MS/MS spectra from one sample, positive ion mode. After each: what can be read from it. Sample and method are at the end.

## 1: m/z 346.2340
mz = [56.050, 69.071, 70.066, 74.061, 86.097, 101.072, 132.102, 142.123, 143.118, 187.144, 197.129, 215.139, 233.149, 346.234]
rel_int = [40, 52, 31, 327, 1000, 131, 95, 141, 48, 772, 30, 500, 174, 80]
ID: [M+H]+ of C16H31N3O5; a weak lead is Thr-Leu-Ile, CCC(C)C(NC(=O)C(CC(C)C)NC(=O)C(N)C(C)O)C(=O)O or something close to it. Likely class: Polypeptides. Estimated probability 0.52. Observed at 83 s.
Peak formulas, by exact mass: 346.234 = C16H32N3O5+ (precursor) | 233.149 = C10H21N2O4+ | 215.139 = C10H19N2O3+ | 187.144 = C9H19N2O2+ | 143.118 = C7H15N2O+ | 142.123 = C8H16NO+ | 132.102 = C6H14NO2+ | 101.072 = C4H9N2O+ | 86.097 = C5H12N+ | 74.061 = C3H8NO+ | 69.071 = C5H9+
Chance of each structure for C16H31N3O5 [M+H]+: Thr-Ile-Ile, CCC(C)C(NC(=O)C(NC(=O)C(N)C(C)O)C(C)CC)C(=O)O, p=13% | Thr-Ile-Leu, CCC(C)C(NC(=O)C(N)C(C)O)C(=O)NC(CC(C)C)C(=O)O, p=7% | Thr-Leu-Ile, CCC(C)C(NC(=O)C(CC(C)C)NC(=O)C(N)C(C)O)C(=O)O, p=5% | something else, p=75%

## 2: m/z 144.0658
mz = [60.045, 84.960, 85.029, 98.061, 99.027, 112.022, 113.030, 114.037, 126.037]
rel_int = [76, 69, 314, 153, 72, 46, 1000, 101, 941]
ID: Composition C6H10NO3+; not identified further. This scan alone may not settle the call. Observed at 27 s.

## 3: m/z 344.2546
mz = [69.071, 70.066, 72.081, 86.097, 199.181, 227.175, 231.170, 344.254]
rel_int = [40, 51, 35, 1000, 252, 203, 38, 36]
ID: [M+H]+ of C17H33N3O4; a weak lead is Leu-Ile-Val, CCC(C)C(NC(=O)C(N)CC(C)C)C(=O)NC(C(=O)O)C(C)C or something close to it. Estimated probability 0.52. Observed at 80 s.
Peak formulas, by exact mass: 344.254 = C17H34N3O4+ (precursor) | 227.175 = C12H23N2O2+ | 199.181 = C11H23N2O+ | 86.097 = C5H12N+ | 70.066 = C4H8N+
Chance of each structure for C17H33N3O4 [M+H]+: Ile-Ile-Val, CCC(C)C(N)C(=O)NC(C(=O)NC(C(=O)O)C(C)C)C(C)CC, p=18% | Leu-Ile-Val, CCC(C)C(NC(=O)C(N)CC(C)C)C(=O)NC(C(=O)O)C(C)C, p=7% | Ile-Leu-Val, CCC(C)C(N)C(=O)NC(CC(C)C)C(=O)NC(C(=O)O)C(C)C, p=7% | Leu-Leu-Val, CC(C)CC(N)C(=O)NC(CC(C)C)C(=O)NC(C(=O)O)C(C)C, p=5% | something else, p=63%

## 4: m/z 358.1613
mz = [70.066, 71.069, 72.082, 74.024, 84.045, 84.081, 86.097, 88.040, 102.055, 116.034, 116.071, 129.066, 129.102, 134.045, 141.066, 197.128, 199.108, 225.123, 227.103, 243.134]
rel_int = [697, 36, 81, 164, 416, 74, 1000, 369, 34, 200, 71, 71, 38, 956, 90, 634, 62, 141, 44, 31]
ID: Ion C15H24N3O7+, likely [M+H]+ of C15H23N3O7; structure open. Estimated probability 0.79. Observed at 56 s.
Peak formulas, by exact mass: 227.103 = C10H15N2O4+ | 225.123 = C11H17N2O3+ | 199.108 = C9H15N2O3+ | 197.128 = C10H17N2O2+ | 141.066 = C6H9N2O2+ | 134.045 = C4H8NO4+ | 129.066 = C5H9N2O2+ | 116.071 = C5H10NO2+ | 116.034 = C4H6NO3+ | 88.040 = C3H6NO2+ | 86.097 = C5H12N+ | 84.081 = C5H10N+ | 84.045 = C4H6NO+ | 74.024 = C2H4NO2+ | 72.082 = C4H10N+ | 70.066 = C4H8N+

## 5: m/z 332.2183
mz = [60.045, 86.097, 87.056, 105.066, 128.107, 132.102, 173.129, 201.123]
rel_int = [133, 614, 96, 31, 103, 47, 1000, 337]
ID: [M+H]+ of C15H29N3O5; a weak lead is Ser-Ile-Leu, CCC(C)C(NC(=O)C(N)CO)C(=O)NC(CC(C)C)C(=O)O or something close to it. Estimated probability 0.51. Observed at 76 s.
Peak formulas, by exact mass: 201.123 = C9H17N2O3+ | 173.129 = C8H17N2O2+ | 132.102 = C6H14NO2+ | 128.107 = C7H14NO+ | 87.056 = C3H7N2O+ | 86.097 = C5H12N+ | 60.045 = C2H6NO+
Chance of each structure for C15H29N3O5 [M+H]+: Ser-Ile-Ile, CCC(C)C(NC(=O)C(NC(=O)C(N)CO)C(C)CC)C(=O)O, p=16% | Ser-Ile-Leu, CCC(C)C(NC(=O)C(N)CO)C(=O)NC(CC(C)C)C(=O)O, p=10% | Ser-Leu-Leu, CC(C)CC(NC(=O)C(CC(C)C)NC(=O)C(N)CO)C(=O)O, p=4% | Ser-Leu-Ile, CCC(C)C(NC(=O)C(CC(C)C)NC(=O)C(N)CO)C(=O)O, p=4% | something else, p=66%

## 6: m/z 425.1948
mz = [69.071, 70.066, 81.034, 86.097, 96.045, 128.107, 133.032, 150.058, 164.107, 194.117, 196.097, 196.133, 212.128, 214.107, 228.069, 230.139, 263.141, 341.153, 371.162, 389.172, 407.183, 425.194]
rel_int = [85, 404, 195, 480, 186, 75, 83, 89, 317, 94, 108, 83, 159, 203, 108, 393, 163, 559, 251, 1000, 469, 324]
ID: Tentative composition C19H27N4O7+. The selected precursor is its M+2 isotope peak. Estimated probability 0.68. Observed at 49 s.

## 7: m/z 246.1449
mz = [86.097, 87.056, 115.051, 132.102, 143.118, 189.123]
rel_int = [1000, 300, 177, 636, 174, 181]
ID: [M+H]+ of C10H19N3O4; a weak lead is Gly-Gly-Leu, CC(C)CC(NC(=O)CNC(=O)CN)C(=O)O or something close to it. Estimated probability 0.62. Observed at 43 s.
Peak formulas, by exact mass: 189.123 = C8H17N2O3+ (C2H3NO lost) | 143.118 = C7H15N2O+ | 132.102 = C6H14NO2+ | 115.051 = C4H7N2O2+ | 87.056 = C3H7N2O+ | 86.097 = C5H12N+
Chance of each structure for C10H19N3O4 [M+H]+: Gly-Gly-Leu, CC(C)CC(NC(=O)CNC(=O)CN)C(=O)O, p=62% | Gly-Gly-Ile, CCC(C)C(NC(=O)CNC(=O)CN)C(=O)O, p=4% | something else, p=34%

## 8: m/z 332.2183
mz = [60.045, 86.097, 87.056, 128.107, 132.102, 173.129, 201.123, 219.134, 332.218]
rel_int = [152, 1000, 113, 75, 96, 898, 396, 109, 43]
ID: [M+H]+ of C15H29N3O5; a weak lead is Ser-Ile-Leu, CCC(C)C(NC(=O)C(N)CO)C(=O)NC(CC(C)C)C(=O)O or something close to it. Likely class: Carboxylic acids and derivatives. Estimated probability 0.51. Observed at 84 s.
Peak formulas, by exact mass: 332.218 = C15H30N3O5+ (precursor) | 219.134 = C9H19N2O4+ | 201.123 = C9H17N2O3+ | 173.129 = C8H17N2O2+ | 132.102 = C6H14NO2+ | 128.107 = C7H14NO+ | 87.056 = C3H7N2O+ | 86.097 = C5H12N+ | 60.045 = C2H6NO+
Chance of each structure for C15H29N3O5 [M+H]+: Ser-Ile-Ile, CCC(C)C(NC(=O)C(NC(=O)C(N)CO)C(C)CC)C(=O)O, p=16% | Ser-Ile-Leu, CCC(C)C(NC(=O)C(N)CO)C(=O)NC(CC(C)C)C(=O)O, p=10% | Ser-Leu-Leu, CC(C)CC(NC(=O)C(CC(C)C)NC(=O)C(N)CO)C(=O)O, p=4% | Ser-Leu-Ile, CCC(C)C(NC(=O)C(CC(C)C)NC(=O)C(N)CO)C(=O)O, p=4% | something else, p=66%

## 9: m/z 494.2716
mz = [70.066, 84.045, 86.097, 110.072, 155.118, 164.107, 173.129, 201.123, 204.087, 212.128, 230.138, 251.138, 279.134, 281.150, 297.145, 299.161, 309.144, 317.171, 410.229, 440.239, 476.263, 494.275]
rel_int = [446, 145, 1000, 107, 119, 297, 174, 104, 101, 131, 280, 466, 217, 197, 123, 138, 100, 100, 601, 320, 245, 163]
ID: Neutral losses: H2O to 476.263, 3 H2O to 440.239. Fragments with one fitting formula: 173.129 C8H17N2O2+, 155.118 C8H15N2O+, 86.097 C5H12N+, 84.045 C4H6NO+, 70.066 C4H8N+. No confident formula. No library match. Observed at 82 s.

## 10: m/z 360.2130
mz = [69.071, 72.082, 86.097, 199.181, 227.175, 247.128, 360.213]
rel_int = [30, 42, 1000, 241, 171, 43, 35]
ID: Ion C16H30N3O6+, likely [M+H]+ of C16H29N3O6; structure open. Estimated probability 1.00. Observed at 46 s.
Peak formulas, by exact mass: 360.213 = C16H30N3O6+ (precursor) | 227.175 = C12H23N2O2+ | 199.181 = C11H23N2O+ | 86.097 = C5H12N+ | 72.082 = C4H10N+
Chance of each structure for C16H29N3O6 [M+H]+: Ile-Ile-Asp, CCC(C)C(N)C(=O)NC(C(=O)NC(CC(=O)O)C(=O)O)C(C)CC, p=11% | Ile-Leu-Asp, CCC(C)C(N)C(=O)NC(CC(C)C)C(=O)NC(CC(=O)O)C(=O)O, p=9% | Leu-Ile-Asp, CCC(C)C(NC(=O)C(N)CC(C)C)C(=O)NC(CC(=O)O)C(=O)O, p=8% | Leu-Leu-Asp, CC(C)CC(N)C(=O)NC(CC(C)C)C(=O)NC(CC(=O)O)C(=O)O, p=6% | something else, p=66%

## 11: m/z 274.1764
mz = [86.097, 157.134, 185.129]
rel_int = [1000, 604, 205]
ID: Ion C12H24N3O4+, likely [M+H]+ of C12H23N3O4; structure open. Estimated probability 1.00. Observed at 36 s.
Peak formulas, by exact mass: 185.129 = C9H17N2O2+ (C3H7NO2 lost) | 157.134 = C8H17N2O+ | 86.097 = C5H12N+
Chance of each structure for C12H23N3O4 [M+H]+: Ile-Ala-Ala, CCC(C)C(N)C(=O)NC(C)C(=O)NC(C)C(=O)O, p=13% | Leu-Ala-Ala, CC(C)CC(N)C(=O)NC(C)C(=O)NC(C)C(=O)O, p=7% | Ala-Ile-Ala, CCC(C)C(NC(=O)C(C)N)C(=O)NC(C)C(=O)O, p=5% | Ala-Leu-Ala, CC(C)CC(NC(=O)C(C)N)C(=O)NC(C)C(=O)O, p=3% | something else, p=72%

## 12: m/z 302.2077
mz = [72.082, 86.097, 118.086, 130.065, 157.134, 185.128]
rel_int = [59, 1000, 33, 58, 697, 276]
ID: [M+H]+ of C14H27N3O4; a weak lead is Ala-Ile-Val, CCC(C)C(NC(=O)C(C)N)C(=O)NC(C(=O)O)C(C)C or something close to it. Estimated probability 0.59. Observed at 60 s.
Peak formulas, by exact mass: 185.128 = C9H17N2O2+ | 157.134 = C8H17N2O+ | 130.065 = C9H8N+ | 86.097 = C5H12N+ | 72.082 = C4H10N+
Chance of each structure for C14H27N3O4 [M+H]+: Ala-Ile-Val, CCC(C)C(NC(=O)C(C)N)C(=O)NC(C(=O)O)C(C)C, p=59% | Ala-Leu-Val, CC(C)CC(NC(=O)C(C)N)C(=O)NC(C(=O)O)C(C)C, p=6% | something else, p=35%

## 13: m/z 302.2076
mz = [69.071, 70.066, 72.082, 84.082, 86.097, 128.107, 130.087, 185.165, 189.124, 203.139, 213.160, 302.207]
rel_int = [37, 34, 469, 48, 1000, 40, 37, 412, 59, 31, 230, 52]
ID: [M+H]+ of C14H27N3O4; a weak lead is Ile-Val-Ala, CCC(C)C(N)C(=O)NC(C(=O)NC(C)C(=O)O)C(C)C or something close to it. Estimated probability 0.51. Observed at 43 s.
Peak formulas, by exact mass: 302.207 = C14H28N3O4+ (precursor) | 213.160 = C11H21N2O2+ (C3H7NO2 lost) | 189.124 = C8H17N2O3+ | 185.165 = C10H21N2O+ | 86.097 = C5H12N+ | 84.082 = C5H10N+ | 72.082 = C4H10N+
Chance of each structure for C14H27N3O4 [M+H]+: Ile-Val-Ala, CCC(C)C(N)C(=O)NC(C(=O)NC(C)C(=O)O)C(C)C, p=24% | Val-Ile-Ala, CCC(C)C(NC(=O)C(N)C(C)C)C(=O)NC(C)C(=O)O, p=4% | Leu-Val-Ala, CC(C)CC(N)C(=O)NC(C(=O)NC(C)C(=O)O)C(C)C, p=3% | something else, p=69%

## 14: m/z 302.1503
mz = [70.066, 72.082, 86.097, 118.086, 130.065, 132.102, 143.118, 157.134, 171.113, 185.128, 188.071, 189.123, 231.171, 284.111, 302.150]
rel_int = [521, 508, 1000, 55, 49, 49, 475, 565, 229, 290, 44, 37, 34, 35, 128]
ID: Likely prolyltryptophan, O=C(O)C(Cc1c[nH]c2ccccc12)NC(=O)C1CCCN1 or a close isomer (C16H19N3O3, [M+H]+). Estimated probability 0.73. Observed at 64 s.
Peak formulas, by exact mass: 302.150 = C16H20N3O3+ (precursor) | 188.071 = C11H10NO2+ | 171.113 = C8H15N2O2+ | 143.118 = C7H15N2O+ | 132.102 = C6H14NO2+ | 130.065 = C9H8N+ | 118.086 = C5H12NO2+ | 86.097 = C5H12N+ | 72.082 = C4H10N+ | 70.066 = C4H8N+
Chance of each structure for C16H19N3O3 [M+H]+: prolyltryptophan, O=C(O)C(Cc1c[nH]c2ccccc12)NC(=O)C1CCCN1, p=73% | something else, p=27%

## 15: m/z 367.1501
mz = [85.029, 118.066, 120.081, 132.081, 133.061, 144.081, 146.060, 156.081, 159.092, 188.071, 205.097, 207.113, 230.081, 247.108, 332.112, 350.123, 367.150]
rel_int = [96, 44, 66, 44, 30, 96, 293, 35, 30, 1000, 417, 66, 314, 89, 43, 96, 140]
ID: [M+H]+ of C17H22N2O7; a weak lead is 1-beta-D-Glucopyranosyl-L-tryptophan, NC(Cc1cn(C2OC(CO)C(O)C(O)C2O)c2ccccc12)C(=O)O or something close to it. Estimated probability 0.61. Observed at 33 s.
Peak formulas, by exact mass: 367.150 = C17H23N2O7+ (precursor) | 350.123 = C17H20NO7+ (NH3 lost) | 247.108 = C13H15N2O3+ | 230.081 = C13H12NO3+ | 207.113 = C11H15N2O2+ | 205.097 = C11H13N2O2+ | 188.071 = C11H10NO2+ | 146.060 = C9H8NO+ | 144.081 = C10H10N+ | 132.081 = C9H10N+ | 120.081 = C8H10N+ | 118.066 = C8H8N+ | 85.029 = C4H5O2+
Chance of each structure for C17H22N2O7 [M+H]+: Tryptophan 2-C-mannoside, NC(Cc1c(C2OC(CO)C(O)C(O)C2O)[nH]c2ccccc12)C(=O)O, p=29% | 1-beta-D-Glucopyranosyl-L-tryptophan, NC(Cc1cn(C2OC(CO)C(O)C(O)C2O)c2ccccc12)C(=O)O, p=9% | NC(Cc1c[nH]c2ccccc12)C(=O)OC1C(O)OC(CO)C(O)C1O, p=4% | something else, p=58%

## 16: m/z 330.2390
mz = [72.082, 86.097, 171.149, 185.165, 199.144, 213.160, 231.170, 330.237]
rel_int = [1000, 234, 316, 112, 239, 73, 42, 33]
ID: Ion C16H32N3O4+, likely [M+H]+ of C16H31N3O4; structure open. Estimated probability 0.99. Observed at 76 s.
Peak formulas, by exact mass: 330.237 = C16H32N3O4+ (precursor) | 231.170 = C11H23N2O3+ (C5H9NO lost) | 213.160 = C11H21N2O2+ | 199.144 = C10H19N2O2+ | 185.165 = C10H21N2O+ | 171.149 = C9H19N2O+ | 86.097 = C5H12N+ | 72.082 = C4H10N+
Chance of each structure for C16H31N3O4 [M+H]+: Val-Val-Leu, CC(C)CC(NC(=O)C(NC(=O)C(N)C(C)C)C(C)C)C(=O)O, p=29% | Val-Val-Ile, CCC(C)C(NC(=O)C(NC(=O)C(N)C(C)C)C(C)C)C(=O)O, p=18% | something else, p=53%

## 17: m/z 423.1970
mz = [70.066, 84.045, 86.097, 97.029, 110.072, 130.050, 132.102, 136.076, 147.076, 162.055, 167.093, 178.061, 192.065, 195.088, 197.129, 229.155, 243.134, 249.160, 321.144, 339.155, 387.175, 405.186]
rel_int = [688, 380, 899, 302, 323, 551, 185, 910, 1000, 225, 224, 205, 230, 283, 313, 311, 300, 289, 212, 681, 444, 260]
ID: Ion C17H31N2O10+, likely [M+H]+ of C17H30N2O10; structure open. This scan alone may not settle the call. Estimated probability 0.74. Observed at 39 s.
Peak formulas, by exact mass: 405.186 = C17H29N2O9+ (H2O lost) | 387.175 = C17H27N2O8+ (2 H2O lost) | 339.155 = C16H23N2O6+ (CH8O4 lost) | 321.144 = C16H21N2O5+ | 249.160 = C14H21N2O2+ | 243.134 = C11H19N2O4+ | 229.155 = C11H21N2O3+ | 197.129 = C10H17N2O2+ | 192.065 = C10H10NO3+ | 162.055 = C9H8NO2+ | 147.076 = C5H11N2O3+ | 136.076 = C8H10NO+ | 132.102 = C6H14NO2+ | 130.050 = C5H8NO3+ | 97.029 = C5H5O2+ | 86.097 = C5H12N+ | 84.045 = C4H6NO+ | 70.066 = C4H8N+

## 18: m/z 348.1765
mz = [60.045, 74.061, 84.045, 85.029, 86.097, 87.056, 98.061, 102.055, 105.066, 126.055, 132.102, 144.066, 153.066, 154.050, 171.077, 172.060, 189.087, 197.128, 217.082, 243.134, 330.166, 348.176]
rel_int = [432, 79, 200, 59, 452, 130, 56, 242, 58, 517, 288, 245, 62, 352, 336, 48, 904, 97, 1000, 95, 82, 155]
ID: [M+H]+ of C14H25N3O7; a weak lead is Ser-Glu-Ile, CCC(C)C(NC(=O)C(CCC(=O)O)NC(=O)C(N)CO)C(=O)O or something close to it. Estimated probability 0.52. Observed at 45 s.
Peak formulas, by exact mass: 348.176 = C14H26N3O7+ (precursor) | 330.166 = C14H24N3O6+ (H2O lost) | 243.134 = C11H19N2O4+ | 217.082 = C8H13N2O5+ | 197.128 = C10H17N2O2+ | 189.087 = C7H13N2O4+ | 172.060 = C7H10NO4+ | 171.077 = C7H11N2O3+ | 154.050 = C7H8NO3+ | 153.066 = C7H9N2O2+ | 144.066 = C6H10NO3+ | 132.102 = C6H14NO2+ | 126.055 = C6H8NO2+ | 105.066 = C3H9N2O2+ | 102.055 = C4H8NO2+ | 98.061 = C5H8NO+ | 87.056 = C3H7N2O+ | 86.097 = C5H12N+ | 85.029 = C4H5O2+ | 84.045 = C4H6NO+ | 74.061 = C3H8NO+ | 60.045 = C2H6NO+
Chance of each structure for C14H25N3O7 [M+H]+: Ser-Glu-Leu, CC(C)CC(NC(=O)C(CCC(=O)O)NC(=O)C(N)CO)C(=O)O, p=24% | Ser-Glu-Ile, CCC(C)C(NC(=O)C(CCC(=O)O)NC(=O)C(N)CO)C(=O)O, p=7% | something else, p=69%

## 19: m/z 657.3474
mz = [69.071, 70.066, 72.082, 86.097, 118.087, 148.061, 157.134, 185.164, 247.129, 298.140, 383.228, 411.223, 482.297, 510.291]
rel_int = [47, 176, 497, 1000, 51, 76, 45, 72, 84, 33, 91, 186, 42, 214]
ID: Ion C29H49N6O11+, likely [M+H]+ of C29H48N6O11; structure open. This scan alone may not settle the call. Estimated probability 0.82. Observed at 85 s.
Peak formulas, by exact mass: 510.291 = C23H44NO11+ | 383.228 = C17H35O9+ | 247.129 = C10H19N2O5+ | 185.164 = C10H21N2O+ | 157.134 = C8H17N2O+ | 148.061 = C5H10NO4+ | 118.087 = C5H12NO2+ | 86.097 = C5H12N+ | 72.082 = C4H10N+ | 70.066 = C4H8N+ | 69.071 = C5H9+

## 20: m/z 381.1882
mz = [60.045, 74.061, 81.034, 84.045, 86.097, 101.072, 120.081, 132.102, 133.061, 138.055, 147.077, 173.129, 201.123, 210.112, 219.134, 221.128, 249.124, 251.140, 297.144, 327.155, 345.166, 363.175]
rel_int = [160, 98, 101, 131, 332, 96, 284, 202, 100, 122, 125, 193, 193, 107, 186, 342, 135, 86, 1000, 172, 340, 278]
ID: Ion C15H29N2O9+, likely [M+H]+ of C15H28N2O9; structure open. Estimated probability 0.87. Observed at 35 s.
Peak formulas, by exact mass: 345.166 = C15H25N2O7+ (2 H2O lost) | 327.155 = C15H23N2O6+ (3 H2O lost) | 297.144 = C14H21N2O5+ (CH8O4 lost) | 251.140 = C13H19N2O3+ | 249.124 = C13H17N2O3+ | 221.128 = C12H17N2O2+ | 219.134 = C9H19N2O4+ | 201.123 = C9H17N2O3+ | 173.129 = C8H17N2O2+ | 147.077 = C5H11N2O3+ | 138.055 = C7H8NO2+ | 133.061 = C4H9N2O3+ | 132.102 = C6H14NO2+ | 120.081 = C8H10N+ | 101.072 = C4H9N2O+ | 86.097 = C5H12N+ | 84.045 = C4H6NO+ | 81.034 = C5H5O+ | 74.061 = C3H8NO+ | 60.045 = C2H6NO+

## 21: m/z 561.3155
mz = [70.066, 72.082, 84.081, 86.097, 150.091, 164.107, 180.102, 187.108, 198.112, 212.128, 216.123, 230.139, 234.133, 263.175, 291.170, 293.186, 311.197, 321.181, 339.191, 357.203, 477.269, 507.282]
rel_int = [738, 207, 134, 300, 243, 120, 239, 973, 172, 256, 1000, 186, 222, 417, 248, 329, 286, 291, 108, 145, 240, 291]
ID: Fragments with one fitting formula: 164.107 C10H14NO+, 150.091 C9H12NO+, 86.097 C5H12N+, 84.081 C5H10N+. No confident formula. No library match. Observed at 54 s.

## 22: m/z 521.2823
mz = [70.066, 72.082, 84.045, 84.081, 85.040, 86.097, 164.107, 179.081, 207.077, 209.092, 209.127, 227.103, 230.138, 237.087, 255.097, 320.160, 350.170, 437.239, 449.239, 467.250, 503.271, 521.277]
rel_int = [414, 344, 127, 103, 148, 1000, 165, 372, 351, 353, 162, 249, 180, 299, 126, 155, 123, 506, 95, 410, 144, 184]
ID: Neutral losses: H2O to 503.271, 3 H2O to 467.250. Fragments with one fitting formula: 164.107 C10H14NO+, 86.097 C5H12N+, 85.040 C3H5N2O+, 84.081 C5H10N+, 84.045 C4H6NO+, 70.066 C4H8N+. Candidate ion formulas, none certain: C22H41N4O10+ 0.35. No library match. Observed at 63 s.

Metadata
Species: Solanum tuberosum
Instrument: Orbitrap
Run details: material: tuber skin (periderm); extract: methanol with 1% acetic acid
Tags: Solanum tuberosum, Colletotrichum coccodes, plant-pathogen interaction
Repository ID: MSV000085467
